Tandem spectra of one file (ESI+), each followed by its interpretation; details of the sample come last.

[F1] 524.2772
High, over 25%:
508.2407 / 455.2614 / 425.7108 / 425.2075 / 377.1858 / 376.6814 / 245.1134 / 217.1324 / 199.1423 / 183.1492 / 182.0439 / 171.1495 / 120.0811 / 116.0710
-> Small ions: 116.0710 C5H10NO2+. Elutes at 5.0 min.

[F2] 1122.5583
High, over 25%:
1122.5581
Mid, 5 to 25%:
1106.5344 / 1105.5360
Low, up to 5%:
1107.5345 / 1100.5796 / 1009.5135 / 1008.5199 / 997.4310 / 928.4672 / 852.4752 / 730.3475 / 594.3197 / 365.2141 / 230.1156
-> Tentatively CCC(C)C(NC(=O)C1CCCN1C(=O)CNC(=O)C1CCCN1C(=O)C(Cc1ccccc1)NC(=O)C1CCCN1C(=O)C(Cc1ccc(O)cc1)NC(=O)C(N)C(C)C)C(=O)N1CCCC1C(=O)NC(CC(N)=O)C(=O)O or a related isomer (C55H77N11O13, [M+Na]+). Another ion of the same compound would help confirm this. Confidence 0.54. Elutes at 5.0 min.
Peaks: 1105.5360 = C55H74N10NaO13+ loss of NH3; 1106.5344 = C54H73N11NaO13+ loss of CH4; 1122.5581 = C55H77N11NaO13+ precursor

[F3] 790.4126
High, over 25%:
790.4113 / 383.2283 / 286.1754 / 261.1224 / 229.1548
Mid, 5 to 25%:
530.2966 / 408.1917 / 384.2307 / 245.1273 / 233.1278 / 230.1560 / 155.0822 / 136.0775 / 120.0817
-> Likely CCC(C)C(NC(=O)C1CCCN1C(=O)CNC(=O)C1CCCN1C(=O)C(Cc1ccccc1)NC(=O)C1CCCN1C(=O)C(N)Cc1ccc(O)cc1)C(=O)O or a close isomer (C41H55N7O9, [M+H]+). Confidence 0.72. Elutes at 5.0 min.
Possible structures for C41H55N7O9 [M+H]+ (probability): CCC(C)C(NC(=O)C1CCCN1C(=O)CNC(=O)C1CCCN1C(=O)C(Cc1ccccc1)NC(=O)C1CCCN1C(=O)C(N)Cc1ccc(O)cc1)C(=O)O: 0.72; other: 0.28
Peaks: 120.0817 = C8H10N+; 136.0775 = C8H10NO+; 155.0822 = C7H11N2O2+; 229.1548 = C11H21N2O3+; 790.4113 = C41H56N7O9+ precursor

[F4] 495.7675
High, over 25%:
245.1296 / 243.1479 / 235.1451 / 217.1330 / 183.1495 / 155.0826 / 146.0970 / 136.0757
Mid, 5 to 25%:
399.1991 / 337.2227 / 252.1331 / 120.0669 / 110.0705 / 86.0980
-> Small ions: 86.0980 C5H12N+. Elutes at 5.0 min.

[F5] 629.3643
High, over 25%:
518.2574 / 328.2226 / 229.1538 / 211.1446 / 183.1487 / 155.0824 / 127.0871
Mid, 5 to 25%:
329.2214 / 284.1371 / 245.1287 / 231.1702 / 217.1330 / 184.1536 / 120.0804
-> Tentatively CCC(C)C(NC(=O)C1CCCN1C(=O)C(Cc1ccccc1)NC(=O)C1CCCN1C(=O)CN)C(=O)NC(C(=O)O)C(C)C or a related isomer (C32H48N6O7, [M+H]+). Likely class: Polypeptides. Confidence 0.51. Elutes at 5.0 min.
Possible structures for C32H48N6O7 [M+H]+ (probability): CCC(C)C(NC(=O)C1CCCN1C(=O)C(Cc1ccccc1)NC(=O)C1CCCN1C(=O)CN)C(=O)NC(C(=O)O)C(C)C: 0.33; CC(C)CC(NC(=O)C1CCCN1C(=O)C(Cc1ccccc1)NC(=O)C1CCCN1C(=O)CN)C(=O)NC(C(=O)O)C(C)C (in silico): 0.04; other: 0.63
Peaks: 120.0804 = C8H10N+; 127.0871 = C6H11N2O+; 155.0824 = C7H11N2O2+; 183.1487 = C10H19N2O+; 211.1446 = C11H19N2O2+; 229.1538 = C11H21N2O3+; 231.1702 = C11H23N2O3+; 245.1287 = C14H17N2O2+; 518.2574 = C25H36N5O7+

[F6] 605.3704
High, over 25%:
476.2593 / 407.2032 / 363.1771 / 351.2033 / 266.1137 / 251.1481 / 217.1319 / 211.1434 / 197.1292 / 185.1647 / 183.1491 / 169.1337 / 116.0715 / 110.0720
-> Small ions: 116.0715 C5H10NO2+. Elutes at 5.0 min.

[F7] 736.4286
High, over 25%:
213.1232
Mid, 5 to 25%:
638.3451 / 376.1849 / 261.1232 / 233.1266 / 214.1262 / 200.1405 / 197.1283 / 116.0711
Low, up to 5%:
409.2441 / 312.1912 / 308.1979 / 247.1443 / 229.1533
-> Small ions: 116.0711 C5H10NO2+. Elutes at 5.0 min.

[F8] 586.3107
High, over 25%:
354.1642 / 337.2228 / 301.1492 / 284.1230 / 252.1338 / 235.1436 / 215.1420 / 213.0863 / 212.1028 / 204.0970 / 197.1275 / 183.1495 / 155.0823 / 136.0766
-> Unknown. Elutes at 5.0 min.

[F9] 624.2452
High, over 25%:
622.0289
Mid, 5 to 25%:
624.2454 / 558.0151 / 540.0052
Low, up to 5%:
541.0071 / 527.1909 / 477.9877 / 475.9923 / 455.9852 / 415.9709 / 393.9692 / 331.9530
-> Ion formula C29H39N5NaO7S+; adduct and structure open. Another ion of the same compound would help confirm this. Much of the strong signal is not assigned to this ion. Elutes at 5.1 min.

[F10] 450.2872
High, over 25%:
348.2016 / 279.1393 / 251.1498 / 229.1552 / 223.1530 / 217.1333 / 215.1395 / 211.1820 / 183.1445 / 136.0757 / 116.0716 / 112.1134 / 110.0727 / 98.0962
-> Small ions: 116.0716 C5H10NO2+, 112.1134 C7H14N+, 98.0962 C6H12N+. Elutes at 5.1 min.

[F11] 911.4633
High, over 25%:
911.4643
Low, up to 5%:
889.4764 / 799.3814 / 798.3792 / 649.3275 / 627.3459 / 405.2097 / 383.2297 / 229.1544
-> Ion formula probably C46H64N8NaO10+. Confidence 0.66. Elutes at 5.1 min.
Possible structures for C46H64N8O10 [M+Na]+ (probability): CCC(C)C(NC(=O)C1CCCN1C(=O)CNC(=O)C1CCCN1C(=O)C(Cc1ccccc1)NC(=O)C1CCCN1C(=O)C(Cc1ccc(O)cc1)NC(=O)C(N)C(C)C)C(=O)O: 0.28; CC(C)CC(NC(=O)C1CCCN1C(=O)CNC(=O)C1CCCN1C(=O)C(Cc1ccccc1)NC(=O)C1CCCN1C(=O)C(Cc1ccc(O)cc1)NC(=O)C(N)C(C)C)C(=O)O (in silico): 0.04; other: 0.68

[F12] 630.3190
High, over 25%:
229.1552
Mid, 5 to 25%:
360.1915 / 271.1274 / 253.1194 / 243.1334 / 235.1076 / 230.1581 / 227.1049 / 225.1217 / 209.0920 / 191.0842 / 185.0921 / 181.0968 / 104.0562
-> Unassigned. Elutes at 5.2 min.

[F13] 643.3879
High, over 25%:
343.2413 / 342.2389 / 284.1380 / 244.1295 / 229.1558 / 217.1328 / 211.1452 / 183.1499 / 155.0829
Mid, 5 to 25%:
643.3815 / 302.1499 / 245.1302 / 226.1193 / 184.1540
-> Ion formula probably C33H51N6O7+. A better scan would help confirm this. Confidence 0.50. Elutes at 5.2 min.
Possible structures for C33H50N6O7 [M+H]+ (probability): CCC(C)C(NC(=O)C1CCCN1C(=O)C(Cc1ccccc1)NC(=O)C1CCCN1C(=O)CN)C(=O)NC(CC(C)C)C(=O)O: 0.06; CCC(C)C(NC(=O)C(NC(=O)C1CCCN1C(=O)C(Cc1ccccc1)NC(=O)C1CCCN1C(=O)CN)C(C)CC)C(=O)O: 0.04; other: 0.90
Peaks: 155.0829 = C7H11N2O2+; 183.1499 = C10H19N2O+; 211.1452 = C11H19N2O2+; 226.1193 = C10H16N3O3+; 229.1558 = C11H21N2O3+; 244.1295 = C10H18N3O4+; 643.3815 = C33H51N6O7+ precursor

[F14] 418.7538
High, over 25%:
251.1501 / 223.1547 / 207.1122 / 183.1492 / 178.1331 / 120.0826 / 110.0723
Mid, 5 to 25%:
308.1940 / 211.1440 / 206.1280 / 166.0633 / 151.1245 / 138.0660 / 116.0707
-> Small ions: 151.1245 C9H15N2+, 116.0707 C5H10NO2+. Elutes at 5.3 min.

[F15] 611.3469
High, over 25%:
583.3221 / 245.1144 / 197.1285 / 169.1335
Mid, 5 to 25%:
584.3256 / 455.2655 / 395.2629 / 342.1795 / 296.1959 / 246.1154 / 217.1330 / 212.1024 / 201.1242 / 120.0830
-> Mass differences fit C2H4 to 583.3221. Elutes at 5.3 min.

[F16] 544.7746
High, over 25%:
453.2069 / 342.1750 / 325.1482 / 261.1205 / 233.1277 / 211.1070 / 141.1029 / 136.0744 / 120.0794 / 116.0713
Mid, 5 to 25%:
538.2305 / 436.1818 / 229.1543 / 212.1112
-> Small ions: 116.0713 C5H10NO2+. Elutes at 5.3 min.

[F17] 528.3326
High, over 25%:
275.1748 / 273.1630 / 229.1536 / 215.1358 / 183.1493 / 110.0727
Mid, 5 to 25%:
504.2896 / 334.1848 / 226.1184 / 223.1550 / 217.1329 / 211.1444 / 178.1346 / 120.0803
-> Unknown. Elutes at 5.3 min.

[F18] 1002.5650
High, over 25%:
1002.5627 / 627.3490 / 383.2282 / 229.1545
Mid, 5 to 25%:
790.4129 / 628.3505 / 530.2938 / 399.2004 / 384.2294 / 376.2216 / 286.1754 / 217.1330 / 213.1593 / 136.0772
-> C52H76N9O11+; most likely C52H75N9O11 as [M+H]+. No structure assigned. Confidence 0.88. Elutes at 5.4 min.
Peaks: 136.0772 = C8H10NO+; 1002.5627 = C52H76N9O11+ precursor

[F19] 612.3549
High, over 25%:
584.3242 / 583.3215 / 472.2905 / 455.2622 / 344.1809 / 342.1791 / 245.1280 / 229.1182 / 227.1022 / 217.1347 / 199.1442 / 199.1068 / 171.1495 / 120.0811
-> Mass differences fit C2H4 to 584.3242. Elutes at 5.4 min.

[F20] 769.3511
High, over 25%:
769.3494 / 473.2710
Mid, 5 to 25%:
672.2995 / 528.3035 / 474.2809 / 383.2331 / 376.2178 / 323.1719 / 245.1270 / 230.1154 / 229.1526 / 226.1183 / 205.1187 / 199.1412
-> C39H50N6NaO9+; most likely C39H50N6O9 as [M+Na]+. No structure assigned. Another ion of the same compound would help confirm this. Confidence 0.78. Elutes at 5.4 min.
Peaks: 199.1412 = C8H20N2NaO2+; 229.1526 = C9H22N2NaO3+; 769.3494 = C39H50N6NaO9+ precursor

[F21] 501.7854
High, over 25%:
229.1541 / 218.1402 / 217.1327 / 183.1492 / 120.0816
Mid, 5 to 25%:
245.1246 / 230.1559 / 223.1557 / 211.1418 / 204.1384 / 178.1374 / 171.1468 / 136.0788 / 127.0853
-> No annotation. Elutes at 5.4 min.

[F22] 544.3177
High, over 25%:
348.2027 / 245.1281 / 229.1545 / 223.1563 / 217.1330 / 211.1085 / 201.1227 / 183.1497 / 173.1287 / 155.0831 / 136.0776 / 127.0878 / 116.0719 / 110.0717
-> Small ions: 116.0719 C5H10NO2+. Elutes at 5.4 min.

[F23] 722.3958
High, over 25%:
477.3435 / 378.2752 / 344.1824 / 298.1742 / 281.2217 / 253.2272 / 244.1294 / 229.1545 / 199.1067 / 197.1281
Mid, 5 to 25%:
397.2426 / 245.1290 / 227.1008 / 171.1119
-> Unknown. Elutes at 5.5 min.

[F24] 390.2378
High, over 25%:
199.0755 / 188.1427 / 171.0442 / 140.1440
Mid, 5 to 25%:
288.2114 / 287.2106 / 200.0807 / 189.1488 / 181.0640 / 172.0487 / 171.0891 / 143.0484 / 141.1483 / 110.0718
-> Ion formula probably C21H32N3O4+. A better scan would help confirm this. Confidence 0.65. Elutes at 5.5 min.
Peaks: 110.0718 = C5H8N3+; 140.1440 = C9H18N+; 171.0442 = C11H7O2+; 188.1427 = C13H18N+; 199.0755 = C13H11O2+

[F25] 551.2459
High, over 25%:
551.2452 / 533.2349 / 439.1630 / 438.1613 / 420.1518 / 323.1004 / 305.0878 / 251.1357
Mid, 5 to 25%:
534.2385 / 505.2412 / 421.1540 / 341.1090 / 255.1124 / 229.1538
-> C27H36N4NaO7+; most likely C27H36N4O7 as [M+Na]+. No structure assigned. A better scan would help confirm this. Confidence 0.77. Elutes at 5.5 min.
Peaks: 420.1518 = C21H23N3NaO5+; 505.2412 = C26H34N4NaO5+ loss of CH2O2; 533.2349 = C27H34N4NaO6+ loss of H2O; 551.2452 = C27H36N4NaO7+ precursor

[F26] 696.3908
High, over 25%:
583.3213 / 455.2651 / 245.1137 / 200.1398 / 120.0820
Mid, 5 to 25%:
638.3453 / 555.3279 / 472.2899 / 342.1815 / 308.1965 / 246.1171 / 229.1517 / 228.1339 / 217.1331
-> Not annotated. Elutes at 5.6 min.

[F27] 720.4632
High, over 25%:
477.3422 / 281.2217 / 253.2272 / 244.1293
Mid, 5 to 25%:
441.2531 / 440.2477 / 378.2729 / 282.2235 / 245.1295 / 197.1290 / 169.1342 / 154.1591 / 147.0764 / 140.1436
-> Small ions: 154.1591 C10H20N+, 140.1436 C9H18N+. Elutes at 5.7 min.

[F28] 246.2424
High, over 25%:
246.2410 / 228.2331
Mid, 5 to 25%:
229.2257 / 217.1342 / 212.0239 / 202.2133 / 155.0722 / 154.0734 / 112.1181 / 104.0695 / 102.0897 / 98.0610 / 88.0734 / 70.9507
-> Ion formula probably C14H32NO2+. Elutes at 5.7 min.

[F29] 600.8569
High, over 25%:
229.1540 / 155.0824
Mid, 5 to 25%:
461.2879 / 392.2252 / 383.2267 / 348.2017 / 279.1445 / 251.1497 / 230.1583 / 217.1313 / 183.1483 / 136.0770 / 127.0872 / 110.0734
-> Unassigned. Elutes at 5.7 min.

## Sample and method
Acquired on: maxis
Preparation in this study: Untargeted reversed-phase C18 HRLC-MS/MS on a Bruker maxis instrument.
Study design: Untargeted metabolomics of two growth media, cation-adjusted Mueller-Hinton broth and RPMI, each with or without Staphylococcus aureus. The design compares culture against medium-only controls in each medium.
This injection: run type: medium control; medium: CA-MHB
Project: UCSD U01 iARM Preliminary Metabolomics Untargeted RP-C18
